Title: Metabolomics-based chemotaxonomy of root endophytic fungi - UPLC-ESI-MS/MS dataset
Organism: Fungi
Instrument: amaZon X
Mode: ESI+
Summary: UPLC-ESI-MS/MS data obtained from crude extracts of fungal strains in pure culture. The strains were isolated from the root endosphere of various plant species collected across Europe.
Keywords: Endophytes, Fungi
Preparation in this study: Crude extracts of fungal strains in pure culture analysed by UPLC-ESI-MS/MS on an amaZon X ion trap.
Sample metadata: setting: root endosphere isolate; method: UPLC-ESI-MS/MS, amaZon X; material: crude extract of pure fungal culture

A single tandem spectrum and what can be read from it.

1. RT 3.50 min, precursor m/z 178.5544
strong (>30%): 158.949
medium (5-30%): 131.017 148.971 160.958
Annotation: Reads as inorganic or metal-containing ion.
